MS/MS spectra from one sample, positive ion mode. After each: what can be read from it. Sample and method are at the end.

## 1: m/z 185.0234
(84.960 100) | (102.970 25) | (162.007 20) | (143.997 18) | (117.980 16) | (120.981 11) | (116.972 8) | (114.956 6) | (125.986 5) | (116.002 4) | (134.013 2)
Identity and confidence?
Probably not a sample metabolite as such: calcium adduct ion, CaC5H9N2O3+. (p = 0.93). Eluted at 3.5 min.

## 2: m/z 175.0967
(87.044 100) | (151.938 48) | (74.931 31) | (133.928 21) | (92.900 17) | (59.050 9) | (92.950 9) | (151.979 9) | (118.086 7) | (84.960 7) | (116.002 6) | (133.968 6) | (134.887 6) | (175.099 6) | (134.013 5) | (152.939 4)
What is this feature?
The ion is C8H15O4+. This scan alone may not settle the call. Much of the strong signal is not assigned to this ion. Eluted at 3.5 min.

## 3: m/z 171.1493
(88.953 100) | (171.149 93) <C9H19N2O+ (precursor)> | (89.071 81) <C3H9N2O+ (loss of C6H10)> | (100.112 75) <C6H14N+ (loss of C3H5NO)> | (148.977 53) | (72.045 52) <C3H6NO+ (loss of C6H13N)> | (142.147 51) | (130.966 31) | (106.963 26) | (130.061 23) | (83.086 16) <C6H11+ (loss of C3H8N2O)> | (113.107 15) <C6H13N2+ (loss of C3H6O)> | (124.973 12) | (125.961 11) | (107.950 10) | (55.055 4) <C4H7+> | (72.081 4) | (84.960 3) | (69.070 3) | (86.097 3) | (84.910 2)
Best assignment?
Likely formula C9H18N2O ([M+H]+, ion C9H19N2O+). (p = 0.90). Eluted at 3.5 min.
Ranked candidates for C9H18N2O [M+H]+: 3-Cyclohexyl-1,1-dimethylurea, CN(C)C(=O)NC1CCCCC1, p=0.33; 1-Cyclohexyl-3-ethylurea, CCNC(=O)NC1CCCCC1, p=0.04; not listed, p=0.63

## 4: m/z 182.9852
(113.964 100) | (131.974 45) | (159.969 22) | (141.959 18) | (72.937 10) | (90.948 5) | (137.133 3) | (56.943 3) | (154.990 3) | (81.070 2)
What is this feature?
Reads as inorganic or metal-containing ion. (p = 0.80). Eluted at 3.5 min.

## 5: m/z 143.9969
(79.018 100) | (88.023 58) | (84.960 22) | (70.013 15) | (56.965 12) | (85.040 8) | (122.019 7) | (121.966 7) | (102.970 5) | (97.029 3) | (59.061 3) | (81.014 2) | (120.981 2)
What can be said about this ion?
Fragments with one fitting formula: 79.018 C5H3O+. Eluted at 3.4 min.

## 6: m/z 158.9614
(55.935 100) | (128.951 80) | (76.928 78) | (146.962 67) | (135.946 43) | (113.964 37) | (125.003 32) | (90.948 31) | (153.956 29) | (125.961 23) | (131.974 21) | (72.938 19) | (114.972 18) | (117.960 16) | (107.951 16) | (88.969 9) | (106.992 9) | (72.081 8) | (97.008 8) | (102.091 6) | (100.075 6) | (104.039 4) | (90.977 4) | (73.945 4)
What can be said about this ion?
Reads as inorganic or metal-containing ion. (p = 0.80). Eluted at 3.4 min.

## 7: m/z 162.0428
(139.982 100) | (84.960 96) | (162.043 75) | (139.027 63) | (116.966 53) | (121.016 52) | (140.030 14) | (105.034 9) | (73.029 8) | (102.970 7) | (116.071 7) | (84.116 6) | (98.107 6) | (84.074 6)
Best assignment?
Not annotated. Eluted at 3.4 min.

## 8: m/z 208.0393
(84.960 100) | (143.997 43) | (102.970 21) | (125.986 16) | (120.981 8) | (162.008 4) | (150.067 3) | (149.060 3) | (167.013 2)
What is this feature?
Probably not a sample metabolite as such: calcium adduct ion, CaC7H10N3O2+. (p = 0.80). Eluted at 3.5 min.

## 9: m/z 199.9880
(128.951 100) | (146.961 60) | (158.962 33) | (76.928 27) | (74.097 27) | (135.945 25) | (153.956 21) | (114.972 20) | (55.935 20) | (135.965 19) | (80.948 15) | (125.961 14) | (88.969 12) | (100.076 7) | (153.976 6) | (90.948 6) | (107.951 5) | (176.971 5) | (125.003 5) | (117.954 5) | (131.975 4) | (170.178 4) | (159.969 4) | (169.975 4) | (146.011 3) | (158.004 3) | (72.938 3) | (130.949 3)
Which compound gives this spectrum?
Reads as inorganic or metal-containing ion. (p = 0.80). Eluted at 3.5 min.

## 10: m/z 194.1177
(194.118 100) <C11H16NO2+ (precursor)> | (135.044 56) <C8H7O2+ (loss of C3H9N)> | (58.066 17) <C3H8N+> | (89.060 5) | (107.049 3) <C7H7O+ (loss of C4H9NO)> | (136.048 2)
Best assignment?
Likely formula C11H16NO2 ([M]+, ion C11H16NO2+). (p = 0.88). Eluted at 3.5 min.
Ranked candidates for C11H16NO2 [M]+: (4-carboxyphenyl)methyl-trimethylazanium, C[N+](C)(C)Cc1ccc(C(=O)O)cc1, p=0.57; (3-carboxyphenyl)methyl-trimethylazanium, C[N+](C)(C)Cc1cccc(C(=O)O)c1, p=0.06; not listed, p=0.37

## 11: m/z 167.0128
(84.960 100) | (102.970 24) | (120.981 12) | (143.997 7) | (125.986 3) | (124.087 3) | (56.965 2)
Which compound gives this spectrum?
Reads as inorganic or metal-containing ion. (p = 0.80). Eluted at 3.6 min.

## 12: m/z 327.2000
(89.060 100) <C4H9O2+ from *CCOCCO> | (133.086 48) <C6H13O3+ from *CCOCCOCCO> | (80.948 32) | (73.029 9) <C3H5O2+> | (87.044 8) <C4H7O2+> | (283.176 7) <C12H27O7+ (loss of C2H4O)> | (177.113 6) <C8H17O4+ from *CCOCCOCCOCCO> | (180.966 4) | (318.797 4) | (227.915 4) | (242.812 4) | (66.901 4)
Identity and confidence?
[M+H]+ of C14H30O8, probably heptaethylene glycol, OCCOCCOCCOCCOCCOCCOCCO. (p = 0.72). Eluted at 3.3 min.
Ranked candidates for C14H30O8 [M+H]+: heptaethylene glycol, OCCOCCOCCOCCOCCOCCOCCO, p=0.72; not listed, p=0.28

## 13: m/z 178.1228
(178.123 100) <C11H16NO+ (precursor)> | (122.060 46) <C7H8NO+ (loss of C4H8)> | (119.049 42) <C8H7O+ (loss of C3H9N)> | (73.029 28) | (58.066 18) <C3H8N+> | (155.974 15) | (91.054 11) <C7H7+ (loss of C4H9NO)> | (88.022 9) | (94.065 8) <C6H8N+ (loss of C5H8O)> | (172.952 4) | (89.060 3) | (57.070 3) <C4H9+> | (137.107 2) | (128.950 2) | (163.794 2) | (58.023 2)
Annotation?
Likely formula C11H15NO ([M+H]+, ion C11H16NO+). This scan alone may not settle the call. (p = 0.88). Eluted at 3.4 min.
Ranked candidates for C11H15NO [M+H]+: 4-(Diethylamino)benzaldehyde, CCN(CC)c1ccc(C=O)cc1, p=0.30; CCC(C)NC=C1C=CC=CC1=O, p=0.03; not listed, p=0.67

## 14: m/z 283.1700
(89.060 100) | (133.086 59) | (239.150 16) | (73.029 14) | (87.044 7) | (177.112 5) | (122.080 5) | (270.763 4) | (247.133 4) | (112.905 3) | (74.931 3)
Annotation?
Fragments with one fitting formula: 89.060 C4H9O2+, 87.044 C4H7O2+, 73.029 C3H5O2+. Eluted at 3.4 min.

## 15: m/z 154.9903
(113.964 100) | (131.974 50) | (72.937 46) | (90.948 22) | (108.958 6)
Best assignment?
Reads as inorganic or metal-containing ion. (p = 0.80). Eluted at 3.4 min.

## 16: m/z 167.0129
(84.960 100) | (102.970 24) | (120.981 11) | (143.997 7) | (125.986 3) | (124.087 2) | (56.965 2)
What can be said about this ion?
Reads as inorganic or metal-containing ion. (p = 0.80). Eluted at 3.4 min.

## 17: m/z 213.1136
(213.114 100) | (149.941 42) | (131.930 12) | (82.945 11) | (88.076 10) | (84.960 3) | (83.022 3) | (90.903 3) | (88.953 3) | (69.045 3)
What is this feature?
Reads as inorganic or metal-containing ion. (p = 0.80). Eluted at 3.5 min.

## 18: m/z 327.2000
(89.060 100) <C4H9O2+ from *CCOCCO> | (133.086 49) <C6H13O3+ from *CCOCCOCCO> | (80.948 22) | (207.102 19) | (177.112 9) <C8H17O4+ from *CCOCCOCCOCCO> | (73.029 8) <C3H5O2+> | (283.176 8) <C12H27O7+ (loss of C2H4O)> | (240.910 8) | (222.899 6) | (235.094 5) | (87.044 4) <C4H7O2+> | (100.114 4) | (181.141 4) | (117.845 4)
Annotation?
[M+H]+ of C14H30O8, probably heptaethylene glycol, OCCOCCOCCOCCOCCOCCOCCO. (p = 0.71). Eluted at 3.5 min.
Ranked candidates for C14H30O8 [M+H]+: heptaethylene glycol, OCCOCCOCCOCCOCCOCCOCCO, p=0.71; not listed, p=0.29

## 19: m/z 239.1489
(89.060 100) <C4H9O2+ from *CCOCCO> | (133.086 34) <C6H13O3+ from *CCOCCOCCO> | (73.029 10) <C3H5O2+> | (195.123 5) <C8H19O5+ (loss of C2H4O)> | (239.148 4) <C10H23O6+ (precursor)> | (133.968 3) | (57.070 3) | (235.975 3) | (115.958 2) | (95.046 2) | (113.029 2)
Best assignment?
[M+H]+ of C10H22O6, probably pentaethylene glycol, OCCOCCOCCOCCOCCO. Class: Organooxygen compounds. (p = 0.89). Eluted at 3.6 min.
Ranked candidates for C10H22O6 [M+H]+: pentaethylene glycol, OCCOCCOCCOCCOCCO, p=0.89; not listed, p=0.11

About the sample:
MS platform: Q Exactive
Run type: blank
Method: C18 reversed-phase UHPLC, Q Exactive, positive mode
Dataset: EMP 500 Metabolomics
